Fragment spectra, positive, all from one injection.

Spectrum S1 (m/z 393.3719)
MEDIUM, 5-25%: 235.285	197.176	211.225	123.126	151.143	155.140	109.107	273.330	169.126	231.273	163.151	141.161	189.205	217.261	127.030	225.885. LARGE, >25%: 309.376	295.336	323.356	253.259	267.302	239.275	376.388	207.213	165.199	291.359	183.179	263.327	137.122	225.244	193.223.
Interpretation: Best ion formula, uncertain: C26H49O2+. This scan alone may not settle the call. Some main peaks are unassigned, so the spectrum may be mixed. tR 46.6 min.

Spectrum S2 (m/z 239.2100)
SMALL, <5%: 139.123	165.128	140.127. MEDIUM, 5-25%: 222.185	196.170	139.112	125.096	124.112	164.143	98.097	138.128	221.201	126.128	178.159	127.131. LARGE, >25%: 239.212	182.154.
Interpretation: C14H27N2O+; most likely C14H26N2O as [M+H]+. No structure assigned. tR 46.7 min.
Assigned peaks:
98.097 C6H12N+ loss of C8H15NO
124.112 C8H14N+ loss of C6H13NO
125.096 C8H13O+ loss of C6H14N2
126.128 C8H16N+ loss of C6H11NO
138.128 C9H16N+ loss of C5H11NO
139.112 C9H15O+ loss of C5H12N2
139.123 C8H15N2+ loss of C6H12O
164.143 C11H18N+ loss of C3H9NO
165.128 C11H17O+ loss of C3H10N2
178.159 C12H20N+ loss of C2H7NO
182.154 C11H20NO+ loss of C3H7N
196.170 C12H22NO+ loss of C2H5N
221.201 C14H25N2+ loss of H2O
222.185 C14H24NO+ loss of NH3
239.212 precursor

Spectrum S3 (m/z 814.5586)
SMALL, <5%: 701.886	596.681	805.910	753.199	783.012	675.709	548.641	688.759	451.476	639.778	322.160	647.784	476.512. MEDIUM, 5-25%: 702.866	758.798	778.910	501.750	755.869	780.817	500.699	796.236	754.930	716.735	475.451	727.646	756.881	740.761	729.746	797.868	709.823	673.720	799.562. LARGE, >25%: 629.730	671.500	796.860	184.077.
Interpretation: Best ion formula, uncertain: C44H81NO10P+. Some main peaks are unassigned, so the spectrum may be mixed. tR 46.3 min.

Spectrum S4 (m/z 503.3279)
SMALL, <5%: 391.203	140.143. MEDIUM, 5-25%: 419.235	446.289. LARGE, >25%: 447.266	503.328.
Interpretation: Precursor loses C4H8 to 447.266. Candidate ion formulas, none certain: C32H43N2O3+ 0.12; C29H47N2O3S+ 0.09. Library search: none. tR 46.5 min.

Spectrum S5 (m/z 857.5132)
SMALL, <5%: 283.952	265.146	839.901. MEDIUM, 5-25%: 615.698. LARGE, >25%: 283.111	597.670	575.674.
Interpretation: Best ion formula, uncertain: C43H79NaO13P+. This scan alone may not settle the call. Some main peaks are unassigned, so the spectrum may be mixed. tR 46.8 min.

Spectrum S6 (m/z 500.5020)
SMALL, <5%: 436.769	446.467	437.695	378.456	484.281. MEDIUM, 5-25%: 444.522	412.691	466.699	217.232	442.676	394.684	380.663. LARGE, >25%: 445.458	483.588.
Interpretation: Likely inorganic or metal-containing ion. tR 46.7 min.

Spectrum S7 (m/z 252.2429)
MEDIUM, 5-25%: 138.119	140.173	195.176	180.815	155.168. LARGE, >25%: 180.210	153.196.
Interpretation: Composition C15H30N3+; not identified further. This scan alone may not settle the call. Some main peaks are unassigned, so the spectrum may be mixed. tR 46.8 min.

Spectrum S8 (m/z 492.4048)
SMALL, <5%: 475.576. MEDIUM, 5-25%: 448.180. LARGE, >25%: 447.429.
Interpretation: Best ion formula, uncertain: C30H54NO4+. This scan alone may not settle the call. Some main peaks are unassigned, so the spectrum may be mixed. tR 46.8 min.

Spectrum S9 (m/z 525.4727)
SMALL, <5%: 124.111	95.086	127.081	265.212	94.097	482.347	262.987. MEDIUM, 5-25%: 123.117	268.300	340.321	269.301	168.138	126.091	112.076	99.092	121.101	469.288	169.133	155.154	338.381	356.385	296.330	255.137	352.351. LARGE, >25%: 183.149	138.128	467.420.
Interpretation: Low-mass fragments fit 155.154 C9H19N2+, 138.128 C9H16N+, 123.117 C9H15+, 121.101 C9H13+, 112.076 C6H10NO+, 99.092 C5H11N2+. Candidate ion formulas, none certain: C30H61N4O3+ 0.22. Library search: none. tR 46.9 min.

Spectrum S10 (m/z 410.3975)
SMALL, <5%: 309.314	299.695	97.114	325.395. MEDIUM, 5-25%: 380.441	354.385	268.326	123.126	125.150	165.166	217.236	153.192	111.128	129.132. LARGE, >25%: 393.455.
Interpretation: Best ion formula, uncertain: C26H52NO2+. This scan alone may not settle the call. Some main peaks are unassigned, so the spectrum may be mixed. tR 46.6 min.

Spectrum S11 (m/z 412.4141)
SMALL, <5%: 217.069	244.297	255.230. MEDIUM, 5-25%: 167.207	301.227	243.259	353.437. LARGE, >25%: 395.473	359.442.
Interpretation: Best ion formula, uncertain: C26H54NO2+. Some main peaks are unassigned, so the spectrum may be mixed. tR 47.0 min.

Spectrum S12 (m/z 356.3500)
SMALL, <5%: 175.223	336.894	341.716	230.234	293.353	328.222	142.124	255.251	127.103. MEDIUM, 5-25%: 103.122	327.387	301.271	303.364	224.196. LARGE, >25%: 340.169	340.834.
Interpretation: Best ion formula, uncertain: C22H46NO2+. This scan alone may not settle the call. Some main peaks are unassigned, so the spectrum may be mixed. tR 46.5 min.

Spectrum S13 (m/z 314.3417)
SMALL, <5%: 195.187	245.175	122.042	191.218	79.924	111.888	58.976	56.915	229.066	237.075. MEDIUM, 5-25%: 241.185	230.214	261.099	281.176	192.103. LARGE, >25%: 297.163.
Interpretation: Best ion formula, uncertain: C20H44NO+. This scan alone may not settle the call. Some main peaks are unassigned, so the spectrum may be mixed. tR 46.4 min.

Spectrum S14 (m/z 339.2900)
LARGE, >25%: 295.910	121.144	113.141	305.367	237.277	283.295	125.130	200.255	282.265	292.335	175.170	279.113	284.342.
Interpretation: Best ion formula, uncertain: C21H39O3+. This scan alone may not settle the call. Some main peaks are unassigned, so the spectrum may be mixed. tR 46.1 min.

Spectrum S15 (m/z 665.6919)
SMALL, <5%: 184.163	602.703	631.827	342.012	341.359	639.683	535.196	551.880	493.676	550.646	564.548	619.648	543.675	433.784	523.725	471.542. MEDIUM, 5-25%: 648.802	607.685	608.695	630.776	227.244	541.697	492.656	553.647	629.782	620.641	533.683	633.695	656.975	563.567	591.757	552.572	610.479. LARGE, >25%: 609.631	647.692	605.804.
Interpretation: Likely inorganic or metal-containing ion. tR 46.2 min.

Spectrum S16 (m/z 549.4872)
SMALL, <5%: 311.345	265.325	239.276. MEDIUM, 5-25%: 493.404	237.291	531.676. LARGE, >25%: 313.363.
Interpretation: Composition C35H65O4+; not identified further. This scan alone may not settle the call. Some main peaks are unassigned, so the spectrum may be mixed. tR 46.4 min.

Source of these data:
Organism: Homo sapiens
Mass spectrometer: LTQ Orbitrap Velos
Study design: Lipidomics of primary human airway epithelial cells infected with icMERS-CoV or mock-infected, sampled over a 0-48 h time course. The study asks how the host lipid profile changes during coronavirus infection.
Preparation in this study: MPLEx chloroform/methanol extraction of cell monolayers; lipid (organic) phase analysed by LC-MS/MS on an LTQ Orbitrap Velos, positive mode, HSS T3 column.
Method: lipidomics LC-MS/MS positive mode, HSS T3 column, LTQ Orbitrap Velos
Material: primary human airway epithelial cells
Treatment: icMERS-CoV infection
Time: 12 h
Study: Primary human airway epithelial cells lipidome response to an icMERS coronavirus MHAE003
